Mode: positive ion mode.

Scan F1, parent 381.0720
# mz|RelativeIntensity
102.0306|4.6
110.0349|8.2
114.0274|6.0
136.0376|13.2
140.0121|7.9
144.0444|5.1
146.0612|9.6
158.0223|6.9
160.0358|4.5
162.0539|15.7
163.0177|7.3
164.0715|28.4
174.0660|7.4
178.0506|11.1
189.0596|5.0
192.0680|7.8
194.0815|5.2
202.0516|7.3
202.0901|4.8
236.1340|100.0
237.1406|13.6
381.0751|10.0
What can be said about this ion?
Reads as inorganic or metal-containing ion. A better scan would help confirm this. Elutes at 20 s.

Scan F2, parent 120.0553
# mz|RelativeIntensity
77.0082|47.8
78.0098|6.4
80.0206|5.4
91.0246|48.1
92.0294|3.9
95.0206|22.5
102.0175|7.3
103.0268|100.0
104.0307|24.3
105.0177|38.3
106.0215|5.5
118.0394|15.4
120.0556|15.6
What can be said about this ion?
By mass alone: 118.0394 C6H4N3+. Elutes at 24 s.

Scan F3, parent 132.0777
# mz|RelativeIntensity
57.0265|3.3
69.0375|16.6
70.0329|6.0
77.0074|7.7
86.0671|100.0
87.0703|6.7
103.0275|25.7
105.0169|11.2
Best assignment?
Ion C4H10N3O2+, likely [M+H]+ of C4H9N3O2; structure open. Much of the strong signal is not assigned to this ion. Elutes at 27 s.

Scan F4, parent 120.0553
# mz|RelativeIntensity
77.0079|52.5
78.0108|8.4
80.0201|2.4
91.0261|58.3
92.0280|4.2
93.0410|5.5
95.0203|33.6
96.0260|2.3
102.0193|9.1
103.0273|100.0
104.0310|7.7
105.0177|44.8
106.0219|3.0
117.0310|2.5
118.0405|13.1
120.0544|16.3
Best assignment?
Unassigned. Elutes at 28 s.

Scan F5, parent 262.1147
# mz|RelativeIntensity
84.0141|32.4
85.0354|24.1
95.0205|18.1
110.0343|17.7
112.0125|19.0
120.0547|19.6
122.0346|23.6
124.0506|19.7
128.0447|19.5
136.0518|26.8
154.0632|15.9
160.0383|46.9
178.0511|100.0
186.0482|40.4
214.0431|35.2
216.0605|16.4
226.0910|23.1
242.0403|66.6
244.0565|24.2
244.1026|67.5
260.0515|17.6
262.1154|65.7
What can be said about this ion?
Losses from the precursor: H2O to 244.1026. By mass alone: 122.0346 C5H4N3O+, 110.0343 C4H4N3O+. Elutes at 31 s.

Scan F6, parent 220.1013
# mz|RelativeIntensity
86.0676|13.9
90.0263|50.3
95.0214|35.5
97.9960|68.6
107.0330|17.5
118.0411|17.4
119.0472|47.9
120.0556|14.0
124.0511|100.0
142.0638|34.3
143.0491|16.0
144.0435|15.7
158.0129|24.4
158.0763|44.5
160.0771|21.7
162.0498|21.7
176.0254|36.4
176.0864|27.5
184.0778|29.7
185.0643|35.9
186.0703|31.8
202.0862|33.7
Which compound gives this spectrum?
Losses from the precursor: H2O + NH3 to 185.0643. Elutes at 33 s.

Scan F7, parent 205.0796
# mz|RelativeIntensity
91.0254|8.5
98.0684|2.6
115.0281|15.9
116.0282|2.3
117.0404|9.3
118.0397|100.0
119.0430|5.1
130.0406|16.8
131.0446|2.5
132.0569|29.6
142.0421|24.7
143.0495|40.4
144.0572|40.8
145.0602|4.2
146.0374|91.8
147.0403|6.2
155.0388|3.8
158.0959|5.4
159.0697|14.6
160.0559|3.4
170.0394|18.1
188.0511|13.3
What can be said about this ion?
By mass alone: 158.0959 C11H12N+. Elutes at 33 s.

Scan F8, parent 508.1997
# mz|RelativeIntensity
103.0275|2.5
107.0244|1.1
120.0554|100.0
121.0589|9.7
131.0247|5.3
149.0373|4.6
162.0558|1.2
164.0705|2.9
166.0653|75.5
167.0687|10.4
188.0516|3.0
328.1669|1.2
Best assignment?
Formula candidates: C24H31N5NaO4S+ 0.20. By mass alone: 120.0554 C6H6N3+. Elutes at 34 s.

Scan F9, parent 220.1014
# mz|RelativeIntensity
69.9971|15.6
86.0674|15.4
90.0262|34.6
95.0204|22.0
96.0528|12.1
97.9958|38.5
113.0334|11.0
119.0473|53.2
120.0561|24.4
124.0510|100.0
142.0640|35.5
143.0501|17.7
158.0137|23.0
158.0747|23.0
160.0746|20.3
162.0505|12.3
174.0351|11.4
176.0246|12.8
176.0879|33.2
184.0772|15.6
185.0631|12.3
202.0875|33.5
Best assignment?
Losses from the precursor: H2O + NH3 to 185.0631. Elutes at 34 s.

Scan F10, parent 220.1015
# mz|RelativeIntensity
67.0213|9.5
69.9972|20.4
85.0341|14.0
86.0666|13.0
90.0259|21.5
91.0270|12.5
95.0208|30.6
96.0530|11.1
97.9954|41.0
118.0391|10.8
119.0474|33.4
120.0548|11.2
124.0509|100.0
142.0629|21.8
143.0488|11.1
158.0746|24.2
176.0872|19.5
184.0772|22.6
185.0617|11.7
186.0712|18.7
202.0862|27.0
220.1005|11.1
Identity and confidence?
Unknown. Elutes at 36 s.

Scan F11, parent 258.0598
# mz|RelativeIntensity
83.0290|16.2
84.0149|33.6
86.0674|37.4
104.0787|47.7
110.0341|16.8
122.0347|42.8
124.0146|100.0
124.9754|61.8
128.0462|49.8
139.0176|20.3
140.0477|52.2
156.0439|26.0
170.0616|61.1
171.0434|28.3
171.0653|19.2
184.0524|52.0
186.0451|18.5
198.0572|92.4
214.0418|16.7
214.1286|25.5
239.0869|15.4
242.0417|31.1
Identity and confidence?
By mass alone: 122.0347 C5H4N3O+, 110.0341 C4H4N3O+. Elutes at 37 s.

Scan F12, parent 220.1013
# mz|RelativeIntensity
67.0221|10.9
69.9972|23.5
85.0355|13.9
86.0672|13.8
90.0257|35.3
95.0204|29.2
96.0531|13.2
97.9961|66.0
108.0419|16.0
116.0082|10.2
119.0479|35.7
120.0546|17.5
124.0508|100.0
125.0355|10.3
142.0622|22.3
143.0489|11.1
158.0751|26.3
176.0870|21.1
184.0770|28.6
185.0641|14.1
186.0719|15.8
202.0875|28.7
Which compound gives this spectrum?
Losses from the precursor: H2O + NH3 to 185.0641. Elutes at 38 s.

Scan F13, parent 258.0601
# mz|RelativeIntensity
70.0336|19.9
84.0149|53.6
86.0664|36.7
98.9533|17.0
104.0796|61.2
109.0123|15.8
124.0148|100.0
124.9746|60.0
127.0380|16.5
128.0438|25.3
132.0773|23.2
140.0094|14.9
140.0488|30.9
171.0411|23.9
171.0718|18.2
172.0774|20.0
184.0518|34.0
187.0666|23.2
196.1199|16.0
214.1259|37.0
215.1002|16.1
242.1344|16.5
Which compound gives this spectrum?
Unassigned. Elutes at 43 s.

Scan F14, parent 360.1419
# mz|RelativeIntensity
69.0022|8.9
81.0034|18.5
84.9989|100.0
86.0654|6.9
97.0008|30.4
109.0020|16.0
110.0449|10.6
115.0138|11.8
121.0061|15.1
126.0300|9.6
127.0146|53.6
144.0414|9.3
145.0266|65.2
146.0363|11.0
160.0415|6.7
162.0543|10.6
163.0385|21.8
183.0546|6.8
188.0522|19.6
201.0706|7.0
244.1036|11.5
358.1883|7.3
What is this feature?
Formula candidates: C15H26N3O3S2+ 0.11. Elutes at 44 s.

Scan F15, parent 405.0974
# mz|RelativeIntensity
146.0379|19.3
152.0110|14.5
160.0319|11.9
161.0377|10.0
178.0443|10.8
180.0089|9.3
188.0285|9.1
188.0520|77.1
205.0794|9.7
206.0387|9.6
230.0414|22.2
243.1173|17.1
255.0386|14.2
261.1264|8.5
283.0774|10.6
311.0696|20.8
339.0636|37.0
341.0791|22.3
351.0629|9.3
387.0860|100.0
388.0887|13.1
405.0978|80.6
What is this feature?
Losses from the precursor: H2O to 387.0860, CH2O2 + H2O to 341.0791. Elutes at 51 s.

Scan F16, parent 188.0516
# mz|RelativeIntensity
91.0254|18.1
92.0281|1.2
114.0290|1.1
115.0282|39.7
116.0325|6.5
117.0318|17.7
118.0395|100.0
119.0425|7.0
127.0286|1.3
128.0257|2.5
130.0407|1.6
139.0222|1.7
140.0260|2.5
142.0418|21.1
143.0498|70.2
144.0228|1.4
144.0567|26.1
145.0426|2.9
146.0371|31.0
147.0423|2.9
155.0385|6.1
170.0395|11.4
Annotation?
Losses from the precursor: H2O to 170.0395. Elutes at 54 s.

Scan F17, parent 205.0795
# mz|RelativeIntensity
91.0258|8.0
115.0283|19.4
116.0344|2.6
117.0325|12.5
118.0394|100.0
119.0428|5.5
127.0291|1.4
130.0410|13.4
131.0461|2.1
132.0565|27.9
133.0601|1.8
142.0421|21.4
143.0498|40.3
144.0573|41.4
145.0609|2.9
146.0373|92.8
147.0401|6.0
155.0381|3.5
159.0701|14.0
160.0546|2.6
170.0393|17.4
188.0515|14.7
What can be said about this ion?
Losses from the precursor: NH3 to 188.0515. Elutes at 54 s.

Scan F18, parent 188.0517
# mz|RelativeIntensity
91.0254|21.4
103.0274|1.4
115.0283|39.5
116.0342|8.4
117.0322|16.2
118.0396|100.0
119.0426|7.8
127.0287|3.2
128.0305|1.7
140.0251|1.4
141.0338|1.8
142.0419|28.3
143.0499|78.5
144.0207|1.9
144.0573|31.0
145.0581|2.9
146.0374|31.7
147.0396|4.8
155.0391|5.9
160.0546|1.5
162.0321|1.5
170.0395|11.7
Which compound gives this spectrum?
Losses from the precursor: H2O to 170.0395. Elutes at 59 s.

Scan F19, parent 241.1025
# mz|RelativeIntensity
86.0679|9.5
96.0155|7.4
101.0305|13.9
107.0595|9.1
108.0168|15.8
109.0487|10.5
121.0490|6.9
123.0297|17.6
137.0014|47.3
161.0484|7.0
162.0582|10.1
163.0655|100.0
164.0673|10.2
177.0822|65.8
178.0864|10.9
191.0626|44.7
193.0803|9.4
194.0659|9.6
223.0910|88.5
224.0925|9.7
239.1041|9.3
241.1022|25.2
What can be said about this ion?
Losses from the precursor: H2O to 223.0910. By mass alone: 109.0487 C3H9O4+. Elutes at 71 s.

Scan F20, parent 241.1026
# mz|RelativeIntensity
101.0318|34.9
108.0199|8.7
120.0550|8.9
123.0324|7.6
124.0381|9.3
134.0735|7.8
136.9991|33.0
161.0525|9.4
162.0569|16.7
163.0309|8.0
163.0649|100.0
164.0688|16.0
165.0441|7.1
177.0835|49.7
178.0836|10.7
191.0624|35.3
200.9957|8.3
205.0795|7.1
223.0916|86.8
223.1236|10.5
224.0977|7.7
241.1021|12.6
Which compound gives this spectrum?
Losses from the precursor: H2O to 223.0916. Elutes at 72 s.

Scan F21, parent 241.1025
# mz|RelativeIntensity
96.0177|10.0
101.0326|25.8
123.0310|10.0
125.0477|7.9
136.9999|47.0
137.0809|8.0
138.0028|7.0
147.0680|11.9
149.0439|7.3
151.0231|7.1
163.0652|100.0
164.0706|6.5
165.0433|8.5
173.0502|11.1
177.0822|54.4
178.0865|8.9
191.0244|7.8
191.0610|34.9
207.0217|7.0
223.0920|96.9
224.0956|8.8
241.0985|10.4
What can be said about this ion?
Losses from the precursor: H2O to 223.0920. Elutes at 74 s.

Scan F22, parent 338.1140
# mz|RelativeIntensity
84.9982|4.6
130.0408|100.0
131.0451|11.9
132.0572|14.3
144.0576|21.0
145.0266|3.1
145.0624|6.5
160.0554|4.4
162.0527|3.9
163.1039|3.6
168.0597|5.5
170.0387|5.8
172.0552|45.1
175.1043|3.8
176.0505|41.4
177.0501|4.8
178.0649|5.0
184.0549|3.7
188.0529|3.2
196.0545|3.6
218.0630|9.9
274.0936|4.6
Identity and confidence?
Formula candidates: C16H18F2N3OS+ 0.86. The first would be C16H17F2N3OS as [M+H]+. Assuming C16H18F2N3OS+: fragment formulas: 218.0630 C12H12NOS+, 178.0649 C13H8N+, 176.0505 C10H7FNO+, 172.0552 C11H7FN+, 170.0387 C6H8N3OS+, 160.0554 C10H7FN+, 144.0576 C5H7FN3O+, 132.0572 C4H7FN3O+. Elutes at 87 s.

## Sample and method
Organism: Cortinarius flexipes
Mass spectrometer: impact HD
Run details: setting: wild collected, mushroom festival, rural; material: mushroom fruiting body tissue; extract: methanol
Data set: Mount Pisgah Mushrooms 2019 Samples
